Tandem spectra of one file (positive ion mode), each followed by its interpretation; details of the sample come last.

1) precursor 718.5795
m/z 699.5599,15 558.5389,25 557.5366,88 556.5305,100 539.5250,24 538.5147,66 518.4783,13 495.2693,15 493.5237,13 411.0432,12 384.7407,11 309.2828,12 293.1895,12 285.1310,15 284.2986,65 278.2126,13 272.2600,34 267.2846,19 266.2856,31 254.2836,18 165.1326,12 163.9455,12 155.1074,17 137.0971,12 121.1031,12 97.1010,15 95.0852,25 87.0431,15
Losses from the precursor: C6H12O6 to 538.5147. Fragments with one fitting formula: 97.1010 C7H13+. tR 8.9 min.

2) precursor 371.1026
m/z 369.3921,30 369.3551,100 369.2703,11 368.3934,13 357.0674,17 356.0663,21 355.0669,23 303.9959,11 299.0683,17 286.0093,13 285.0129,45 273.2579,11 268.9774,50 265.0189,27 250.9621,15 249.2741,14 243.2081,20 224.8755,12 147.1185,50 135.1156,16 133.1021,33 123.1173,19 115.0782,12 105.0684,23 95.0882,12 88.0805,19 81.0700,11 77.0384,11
Fragments with one fitting formula: 147.1185 C11H15+, 133.1021 C10H13+, 123.1173 C9H15+, 81.0700 C6H9+, 77.0384 C6H5+. tR 9.4 min.

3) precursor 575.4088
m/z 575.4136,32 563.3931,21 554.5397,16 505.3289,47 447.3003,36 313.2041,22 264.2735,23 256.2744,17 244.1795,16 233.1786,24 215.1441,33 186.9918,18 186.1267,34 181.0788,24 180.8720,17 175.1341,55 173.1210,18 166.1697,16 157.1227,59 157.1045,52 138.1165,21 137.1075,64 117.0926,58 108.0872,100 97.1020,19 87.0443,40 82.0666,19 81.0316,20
Fragments with one fitting formula: 137.1075 C8H13N2+, 117.0926 C6H13O2+, 97.1020 C7H13+, 87.0443 C4H7O2+, 82.0666 C5H8N+. tR 9.1 min.

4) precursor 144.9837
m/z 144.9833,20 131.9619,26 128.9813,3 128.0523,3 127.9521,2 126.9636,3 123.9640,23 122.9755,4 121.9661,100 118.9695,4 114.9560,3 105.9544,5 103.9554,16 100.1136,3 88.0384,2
Reads as inorganic or metal-containing ion. Estimated probability 0.80. tR 9.3 min.

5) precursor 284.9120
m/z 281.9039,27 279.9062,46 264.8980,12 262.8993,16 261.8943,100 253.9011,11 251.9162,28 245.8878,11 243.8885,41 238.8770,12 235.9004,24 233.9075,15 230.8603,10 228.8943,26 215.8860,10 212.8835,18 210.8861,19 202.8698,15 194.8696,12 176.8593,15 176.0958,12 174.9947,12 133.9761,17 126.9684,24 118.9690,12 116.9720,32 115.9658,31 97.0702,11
Reads as inorganic or metal-containing ion. This scan alone may not settle the call. Estimated probability 0.78. tR 9.2 min.

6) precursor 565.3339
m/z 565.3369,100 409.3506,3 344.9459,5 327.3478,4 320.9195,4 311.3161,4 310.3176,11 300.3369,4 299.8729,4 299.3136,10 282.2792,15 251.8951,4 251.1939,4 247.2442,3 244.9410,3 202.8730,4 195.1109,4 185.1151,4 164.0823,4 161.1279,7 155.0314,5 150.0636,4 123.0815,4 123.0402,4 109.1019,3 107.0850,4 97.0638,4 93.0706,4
Fragments with one fitting formula: 123.0815 C8H11O+, 109.1019 C8H13+, 93.0706 C7H9+. tR 9.3 min.

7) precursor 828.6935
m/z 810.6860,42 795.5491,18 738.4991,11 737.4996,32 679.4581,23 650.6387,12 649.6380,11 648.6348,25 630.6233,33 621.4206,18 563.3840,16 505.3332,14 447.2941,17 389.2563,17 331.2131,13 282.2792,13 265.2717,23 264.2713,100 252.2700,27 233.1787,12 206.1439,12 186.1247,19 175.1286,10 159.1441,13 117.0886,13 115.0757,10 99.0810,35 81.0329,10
Tentatively the lipid HexCer 42:1;O3 (C48H93NO9, [M+H]+). This scan alone may not settle the call. Estimated probability 0.69. tR 9.0 min.
Peaks:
81.0329 C5H5O+
99.0810 C6H11O+
115.0757 C6H11O2+
233.1787 C15H23NO+•
252.2700 C17H34N+
264.2713 C18H34N+
282.2792 C18H36NO+
331.2131 C17H31O6+
389.2563 C20H37O7+
630.6233 C42H80NO2+
648.6348 C42H82NO3+
650.6387 C46H82O+•
810.6860 C48H92NO8+ (loss of H2O)

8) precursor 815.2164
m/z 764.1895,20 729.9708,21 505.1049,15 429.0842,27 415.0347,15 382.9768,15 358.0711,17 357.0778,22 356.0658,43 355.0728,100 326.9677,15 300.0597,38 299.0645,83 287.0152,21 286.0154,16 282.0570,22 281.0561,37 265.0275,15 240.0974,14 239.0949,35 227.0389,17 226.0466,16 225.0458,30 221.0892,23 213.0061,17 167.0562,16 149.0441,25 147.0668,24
Reads as siloxane background ion. This scan alone may not settle the call. Estimated probability 0.93. tR 9.4 min.

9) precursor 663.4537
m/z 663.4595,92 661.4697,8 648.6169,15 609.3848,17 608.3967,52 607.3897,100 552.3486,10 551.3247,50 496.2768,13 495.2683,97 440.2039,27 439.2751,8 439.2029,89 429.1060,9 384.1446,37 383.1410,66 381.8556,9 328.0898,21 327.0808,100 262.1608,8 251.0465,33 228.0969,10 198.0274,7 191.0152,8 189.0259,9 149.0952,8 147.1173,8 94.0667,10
The ion is C42H64O4P+. This scan alone may not settle the call. Estimated probability 0.97. tR 9.2 min.
Peaks:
147.1173 C11H15+
251.0465 C12H12O4P+
383.1410 C22H24O4P+
439.2029 C26H32O4P+
495.2683 C30H40O4P+
496.2768 C30H41O4P+•
663.4595 precursor

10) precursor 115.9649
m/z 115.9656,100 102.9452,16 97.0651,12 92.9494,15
Reads as inorganic or metal-containing ion. This scan alone may not settle the call. Estimated probability 0.72. tR 9.3 min.

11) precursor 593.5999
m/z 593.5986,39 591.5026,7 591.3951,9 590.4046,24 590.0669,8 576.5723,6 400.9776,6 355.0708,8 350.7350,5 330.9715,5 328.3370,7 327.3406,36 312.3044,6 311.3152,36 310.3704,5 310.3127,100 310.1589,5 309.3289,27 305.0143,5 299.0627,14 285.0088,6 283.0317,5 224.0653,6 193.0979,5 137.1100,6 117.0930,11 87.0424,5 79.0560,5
Likely formula C38H76N2O2 ([M+H]+, ion C38H77N2O2+). Estimated probability 0.79. tR 9.2 min.
Peaks:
309.3289 C20H41N2+
310.3127 C20H40NO+
327.3406 C20H43N2O+
576.5723 C38H74NO2+ (loss of NH3)
593.5986 precursor
Ranked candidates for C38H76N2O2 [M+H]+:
CCCCCCCCCCCCCCCCCC(=O)NCCNC(=O)CCCCCCCCCCCCCCCCC, p=0.43
CC(C)CCCCCCCCCCCCCCC(=O)NCCNC(=O)CCCCCCCCCCCCCCC(C)C, p=0.12
something else, p=0.45

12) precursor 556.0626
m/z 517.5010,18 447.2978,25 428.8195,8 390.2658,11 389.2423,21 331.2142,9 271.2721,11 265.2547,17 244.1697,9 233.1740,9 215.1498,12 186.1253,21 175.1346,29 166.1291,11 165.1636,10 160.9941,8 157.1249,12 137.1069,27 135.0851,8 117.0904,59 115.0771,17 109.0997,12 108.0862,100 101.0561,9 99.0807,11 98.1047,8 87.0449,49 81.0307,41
Ion formula probably C22H18Cl2F6N3O3+. This scan alone may not settle the call. tR 8.9 min.

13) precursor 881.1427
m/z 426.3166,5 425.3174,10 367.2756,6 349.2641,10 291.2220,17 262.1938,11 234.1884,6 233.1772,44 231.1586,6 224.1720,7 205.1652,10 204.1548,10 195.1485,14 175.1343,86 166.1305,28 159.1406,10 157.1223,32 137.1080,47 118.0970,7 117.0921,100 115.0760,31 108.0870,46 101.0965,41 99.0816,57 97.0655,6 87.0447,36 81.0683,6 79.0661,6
Fragments with one fitting formula: 137.1080 C8H13N2+, 117.0921 C6H13O2+, 99.0816 C6H11O+, 87.0447 C4H7O2+. tR 9.3 min.

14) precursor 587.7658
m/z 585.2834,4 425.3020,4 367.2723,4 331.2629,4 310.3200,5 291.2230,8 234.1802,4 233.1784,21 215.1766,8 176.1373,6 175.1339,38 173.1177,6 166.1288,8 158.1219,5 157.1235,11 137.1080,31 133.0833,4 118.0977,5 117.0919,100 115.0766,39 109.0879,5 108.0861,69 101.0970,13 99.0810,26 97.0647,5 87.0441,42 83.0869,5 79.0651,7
Fragments with one fitting formula: 137.1080 C8H13N2+, 115.0766 C6H11O2+, 87.0441 C4H7O2+, 83.0869 C6H11+. tR 9.4 min.

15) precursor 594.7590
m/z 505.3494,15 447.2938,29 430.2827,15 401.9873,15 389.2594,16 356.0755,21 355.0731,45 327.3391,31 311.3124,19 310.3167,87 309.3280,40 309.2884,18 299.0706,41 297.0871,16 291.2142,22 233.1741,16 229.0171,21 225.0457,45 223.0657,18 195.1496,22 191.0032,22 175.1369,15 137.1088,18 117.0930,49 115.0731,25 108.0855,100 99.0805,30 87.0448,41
Fragments with one fitting formula: 137.1088 C8H13N2+, 87.0448 C4H7O2+. tR 9.4 min.

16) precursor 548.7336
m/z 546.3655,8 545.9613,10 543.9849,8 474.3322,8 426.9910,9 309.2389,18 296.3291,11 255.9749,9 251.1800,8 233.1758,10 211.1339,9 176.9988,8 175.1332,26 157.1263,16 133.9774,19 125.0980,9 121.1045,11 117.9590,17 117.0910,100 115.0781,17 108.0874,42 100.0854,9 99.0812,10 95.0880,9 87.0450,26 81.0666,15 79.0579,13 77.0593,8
Fragments with one fitting formula: 87.0450 C4H7O2+, 77.0593 C3H9O2+. tR 8.9 min.

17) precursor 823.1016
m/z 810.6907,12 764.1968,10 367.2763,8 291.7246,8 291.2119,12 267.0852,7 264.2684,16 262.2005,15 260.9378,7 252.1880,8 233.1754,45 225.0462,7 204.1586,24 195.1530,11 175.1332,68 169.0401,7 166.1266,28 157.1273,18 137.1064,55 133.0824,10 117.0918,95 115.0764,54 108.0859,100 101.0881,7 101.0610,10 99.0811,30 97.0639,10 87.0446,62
Fragments with one fitting formula: 115.0764 C6H11O2+, 101.0610 C5H9O2+, 87.0446 C4H7O2+. tR 8.9 min.

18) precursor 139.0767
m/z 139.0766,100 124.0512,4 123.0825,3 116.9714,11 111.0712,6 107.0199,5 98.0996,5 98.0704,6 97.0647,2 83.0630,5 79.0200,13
Ion formula probably C8H11O2+. This scan alone may not settle the call. tR 9.4 min.

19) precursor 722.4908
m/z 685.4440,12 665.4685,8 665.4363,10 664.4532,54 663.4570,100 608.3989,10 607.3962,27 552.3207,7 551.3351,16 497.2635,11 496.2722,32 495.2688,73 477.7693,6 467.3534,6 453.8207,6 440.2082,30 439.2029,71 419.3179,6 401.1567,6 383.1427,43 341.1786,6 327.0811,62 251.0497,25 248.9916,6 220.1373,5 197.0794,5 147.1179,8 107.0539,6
Ion formula probably C44H69NO5P+. Estimated probability 0.58. tR 9.2 min.
Peaks:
147.1179 C11H15+
439.2029 C26H32O4P+
495.2688 C30H40O4P+
551.3351 C34H48O4P+
607.3962 C38H56O4P+
663.4570 C42H64O4P+ (loss of C2H5NO)
664.4532 C41H63NO4P+ (loss of C3H6O)
665.4363 C41H62O5P+ (loss of C3H7N)
665.4685 C42H66O4P+ (loss of C2H3NO)

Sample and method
Sample origin: Homo sapiens
MS platform: maXis
Extract: ethanol extraction
Clinical group: rotavirus vaccine responder
Material: stool
Recent antibiotic use: <1 month
Title: CMI - UVA Fecal Metabolomics 10.11.2018
Tags: CMI, GNPS, Fecal, Metabolomics
